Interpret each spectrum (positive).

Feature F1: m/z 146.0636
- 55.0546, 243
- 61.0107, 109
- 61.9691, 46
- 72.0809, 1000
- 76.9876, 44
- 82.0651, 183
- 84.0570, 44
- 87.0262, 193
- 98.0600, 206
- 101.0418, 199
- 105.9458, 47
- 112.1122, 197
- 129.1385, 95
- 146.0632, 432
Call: C6H12NOS+; most likely C6H11NOS as [M+H]+. No structure assigned. (p = 0.81) The spectrum may be mixed. Elutes at 12.6 min. CE 30.
Peak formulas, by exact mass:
- m/z 55.0546 C4H7+ (C2H5NOS lost)
- m/z 61.0107 C2H5S+ (C4H7NO lost)
- m/z 72.0809 C4H10N+ (C2H2OS lost)
- m/z 82.0651 C5H8N+ (CH4OS lost)
- m/z 87.0262 C4H7S+ (C2H5NO lost)
- m/z 98.0600 C5H8NO+ (CH4S lost)
- m/z 101.0418 C5H9S+ (CH3NO lost)
- m/z 146.0632 C6H12NOS+ precursor
Possible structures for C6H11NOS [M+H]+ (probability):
- 5-methylsulfinylpentyl nitrile, C[S+]([O-])CCCCC#N: 0.53
- something else: 0.47

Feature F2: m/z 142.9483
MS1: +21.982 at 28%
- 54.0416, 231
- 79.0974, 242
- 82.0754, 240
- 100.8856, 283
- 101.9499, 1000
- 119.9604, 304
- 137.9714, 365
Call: Likely inorganic or metal-containing ion. A better scan would help confirm this. (p = 0.78). Elutes at 12.6 min. CE 30.

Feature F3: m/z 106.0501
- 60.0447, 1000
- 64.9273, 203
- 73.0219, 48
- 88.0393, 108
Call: Tentatively SERINE, NC(CO)C(=O)O (C3H7NO3, [M+H]+). (p = 0.62). Elutes at 12.6 min. CE 30.
Peak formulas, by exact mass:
- m/z 60.0447 C2H6NO+ (CH2O2 lost)
- m/z 88.0393 C3H6NO2+ (H2O lost)
Possible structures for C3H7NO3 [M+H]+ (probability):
- SERINE, NC(CO)C(=O)O: 0.62
- something else: 0.38

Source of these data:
Organism: Arabidopsis thaliana
Acquired on: Thermo Q Exactive HF hybrid Orbitrap
Method: HILIC amide, positive mode
Material: plant tissue
Project: Arabidopsis Nit1 knockout metabolomics
